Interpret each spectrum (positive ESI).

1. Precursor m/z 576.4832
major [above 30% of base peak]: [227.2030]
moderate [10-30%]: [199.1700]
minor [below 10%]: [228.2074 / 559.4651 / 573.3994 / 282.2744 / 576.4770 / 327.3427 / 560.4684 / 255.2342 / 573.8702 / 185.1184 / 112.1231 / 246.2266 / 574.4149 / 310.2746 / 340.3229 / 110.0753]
Ion formula probably C32H66NO7+. Much of the strong signal is not assigned to this ion. Retention 9.2 min.

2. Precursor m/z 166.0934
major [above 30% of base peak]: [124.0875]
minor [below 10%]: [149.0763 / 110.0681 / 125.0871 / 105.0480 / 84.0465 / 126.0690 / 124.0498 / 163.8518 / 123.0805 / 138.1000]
Ion formula probably C10H13O2+. The selected precursor is its M+1 isotope peak. Estimated probability 0.51. Retention 9.3 min.

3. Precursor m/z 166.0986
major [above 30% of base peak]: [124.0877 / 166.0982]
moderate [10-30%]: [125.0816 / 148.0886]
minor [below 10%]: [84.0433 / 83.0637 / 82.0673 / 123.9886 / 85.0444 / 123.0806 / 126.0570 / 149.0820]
Ion formula probably C8H12N3O+. This scan alone may not settle the call. Retention 9.5 min.

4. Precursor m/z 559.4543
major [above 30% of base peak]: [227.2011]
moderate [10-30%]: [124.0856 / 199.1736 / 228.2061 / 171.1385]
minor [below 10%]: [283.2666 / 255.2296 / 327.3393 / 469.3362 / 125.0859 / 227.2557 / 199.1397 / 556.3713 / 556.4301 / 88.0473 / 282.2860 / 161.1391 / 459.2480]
C32H63O7+; most likely C32H62O7 as [M+H]+. No structure assigned. This scan alone may not settle the call. Estimated probability 0.84. Retention 9.2 min.
Annotated peaks: 255.2296: C16H31O2+; 227.2011: C14H27O2+; 171.1385: C10H19O2+
Candidates, with the chance of each: CCCCCCCCCCCC(=O)OCCOCCOCCOCCOC(=O)CCCCCCCCCCC as [M+H]+, p=0.45; CCCCCCCCCCCC(=O)OCCOCCOCCOCCOCCOCCOCCCCCCCC as [M+H-H2O]+, p=0.07; something else, p=0.48

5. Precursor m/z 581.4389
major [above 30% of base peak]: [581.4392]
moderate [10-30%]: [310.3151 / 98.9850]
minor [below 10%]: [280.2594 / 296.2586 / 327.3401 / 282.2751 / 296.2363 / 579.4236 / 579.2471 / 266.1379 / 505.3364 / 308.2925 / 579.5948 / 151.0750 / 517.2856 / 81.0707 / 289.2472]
Ion formula probably C32H62NaO7+. This scan alone may not settle the call. Retention 9.2 min.

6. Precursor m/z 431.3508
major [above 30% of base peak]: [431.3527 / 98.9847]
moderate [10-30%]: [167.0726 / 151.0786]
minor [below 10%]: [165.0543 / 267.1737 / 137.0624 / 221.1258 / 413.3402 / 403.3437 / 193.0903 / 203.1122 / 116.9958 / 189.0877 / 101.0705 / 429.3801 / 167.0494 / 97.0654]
Ion formula probably C28H47O3+. This scan alone may not settle the call. Retention 9.2 min.

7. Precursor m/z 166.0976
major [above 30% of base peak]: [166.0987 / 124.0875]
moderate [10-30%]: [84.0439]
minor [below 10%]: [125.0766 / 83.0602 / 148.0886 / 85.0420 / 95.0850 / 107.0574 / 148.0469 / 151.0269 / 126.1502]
Neutral losses: C2H2O to 124.0875. Ranked ion formulas (unconfirmed): C8H12N3O+ (score 0.86, explains 56%). The first would be C8H11N3O as [M+H]+. If C8H12N3O+: peaks explained: 124.0875 C6H10N3+, 84.0439 C4H6NO+, 83.0602 C4H7N2+. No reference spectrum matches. Retention 9.2 min.

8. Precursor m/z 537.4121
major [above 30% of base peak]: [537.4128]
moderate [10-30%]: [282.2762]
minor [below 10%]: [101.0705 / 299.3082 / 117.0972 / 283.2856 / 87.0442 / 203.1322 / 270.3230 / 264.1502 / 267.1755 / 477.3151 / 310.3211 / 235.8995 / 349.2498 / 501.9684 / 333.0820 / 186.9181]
Ion formula probably C30H58NaO6+. Another ion of the same compound would help confirm this. Retention 9.3 min.

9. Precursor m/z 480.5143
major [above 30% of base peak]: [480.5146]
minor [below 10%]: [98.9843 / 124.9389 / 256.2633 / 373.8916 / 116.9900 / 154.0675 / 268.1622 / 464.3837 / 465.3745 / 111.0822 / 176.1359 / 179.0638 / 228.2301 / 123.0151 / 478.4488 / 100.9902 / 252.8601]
Ion formula probably C32H66NO+. Retention 9.4 min.

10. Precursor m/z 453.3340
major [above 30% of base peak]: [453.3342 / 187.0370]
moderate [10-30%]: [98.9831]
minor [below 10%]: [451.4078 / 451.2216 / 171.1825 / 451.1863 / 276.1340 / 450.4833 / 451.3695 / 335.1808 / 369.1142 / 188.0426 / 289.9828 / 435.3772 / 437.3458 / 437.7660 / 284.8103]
The ion is C30H45O3+. This scan alone may not settle the call. Retention 9.2 min.

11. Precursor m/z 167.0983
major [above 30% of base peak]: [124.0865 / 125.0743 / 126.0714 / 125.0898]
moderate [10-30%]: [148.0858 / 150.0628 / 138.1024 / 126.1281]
No confident formula. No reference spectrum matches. Retention 9.3 min.

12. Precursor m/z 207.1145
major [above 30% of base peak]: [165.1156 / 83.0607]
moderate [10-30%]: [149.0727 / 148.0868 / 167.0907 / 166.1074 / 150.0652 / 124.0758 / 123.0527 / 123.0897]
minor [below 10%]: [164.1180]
By mass alone: 124.0758 C7H10NO+, 83.0607 C4H7N2+. No confident formula. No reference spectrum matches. Retention 9.4 min.

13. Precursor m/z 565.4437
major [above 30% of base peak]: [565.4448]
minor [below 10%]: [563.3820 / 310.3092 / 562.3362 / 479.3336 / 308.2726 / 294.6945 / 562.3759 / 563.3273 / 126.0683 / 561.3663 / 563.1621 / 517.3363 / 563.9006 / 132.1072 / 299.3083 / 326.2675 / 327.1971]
Ion formula probably C32H62NaO6+. Another ion of the same compound would help confirm this. Retention 9.7 min.

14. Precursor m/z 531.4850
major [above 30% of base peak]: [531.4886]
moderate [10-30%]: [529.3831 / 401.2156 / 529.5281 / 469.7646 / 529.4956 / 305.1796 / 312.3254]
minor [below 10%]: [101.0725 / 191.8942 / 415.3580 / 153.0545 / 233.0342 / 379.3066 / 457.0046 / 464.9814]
Ion formula probably C32H64N2NaO2+. Another ion of the same compound would help confirm this. Retention 9.8 min.

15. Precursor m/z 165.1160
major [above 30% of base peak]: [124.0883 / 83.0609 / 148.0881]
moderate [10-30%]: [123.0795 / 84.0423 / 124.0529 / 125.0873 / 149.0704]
Neutral losses: NH3 to 148.0881. By mass alone: 83.0609 C4H7N2+. No confident formula. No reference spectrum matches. Retention 9.3 min.

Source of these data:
Organism or sample type: Homo sapiens
Acquired on: maXis
Study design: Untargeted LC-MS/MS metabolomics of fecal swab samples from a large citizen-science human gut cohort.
Material: feces
Extract: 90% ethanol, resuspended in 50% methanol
Clinical group: unhealthy (not otherwise specified)
Title: AmericanGut3K dataset
Tags: Fecal
